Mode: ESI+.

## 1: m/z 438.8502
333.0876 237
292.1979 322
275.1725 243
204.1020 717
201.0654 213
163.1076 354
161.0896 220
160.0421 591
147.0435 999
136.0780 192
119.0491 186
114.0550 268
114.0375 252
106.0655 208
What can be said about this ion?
Fragments with one fitting formula: 163.1076 C6H15N2O3+, 114.0550 C5H8NO2+, 106.0655 C7H8N+. Retention 116 s.

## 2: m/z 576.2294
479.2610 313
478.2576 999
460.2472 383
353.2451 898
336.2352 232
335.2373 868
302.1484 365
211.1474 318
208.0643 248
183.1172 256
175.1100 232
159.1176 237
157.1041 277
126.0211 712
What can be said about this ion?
Ion formula C26H42NO9S2+; adduct and structure open. Class: Steroids and steroid derivatives. Retention 131 s.
Peak formulas, by exact mass: m/z 126.0211 C2H8NO3S+ | m/z 157.1041 C9H17S+ | m/z 183.1172 C14H15+ | m/z 211.1474 C16H19+ | m/z 335.2373 C24H31O+ | m/z 336.2352 C20H34NOS+ | m/z 353.2451 C24H33O2+ | m/z 460.2472 C23H40O7S+•

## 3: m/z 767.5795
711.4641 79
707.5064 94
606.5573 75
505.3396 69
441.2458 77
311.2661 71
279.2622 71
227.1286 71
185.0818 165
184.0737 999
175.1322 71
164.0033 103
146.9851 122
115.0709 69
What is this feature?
Best ion formula, uncertain: C44H81NO7P+. What was isolated is the M+1 isotope of that ion. Retention 408 s.

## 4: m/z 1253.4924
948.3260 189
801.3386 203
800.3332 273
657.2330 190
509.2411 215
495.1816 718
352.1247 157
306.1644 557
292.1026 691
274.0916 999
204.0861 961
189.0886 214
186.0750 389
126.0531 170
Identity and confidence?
Unassigned. Retention 44 s.

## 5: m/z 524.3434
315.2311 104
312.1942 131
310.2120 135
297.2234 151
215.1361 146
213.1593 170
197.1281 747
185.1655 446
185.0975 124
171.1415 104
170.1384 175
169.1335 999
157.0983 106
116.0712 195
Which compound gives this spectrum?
C26H46N5O6+; most likely C26H45N5O6 as [M+H]+. No structure assigned. Retention 121 s.
Candidates for C26H45N5O6 [M+H]+, with the chance of each: CC(C)CC(NC(=O)C(N)C(C)C)C(=O)N1CCCC1C(=O)NC(C(=O)N1CCCC1C(=O)O)C(C)C 0.15 | other 0.85
Peak formulas, by exact mass: m/z 116.0712 C5H10NO2+ | m/z 169.1335 C9H17N2O+ | m/z 197.1281 C10H17N2O2+ | m/z 213.1593 C11H21N2O2+ | m/z 310.2120 C16H28N3O3+ | m/z 315.2311 C21H31O2+

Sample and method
Organism or sample type: Mus musculus
Mass spectrometer: impact
Material: feces
Genotype: ApoE knockout
Data set: ApoE-Knockout Mice Hypoxia Antibiotics
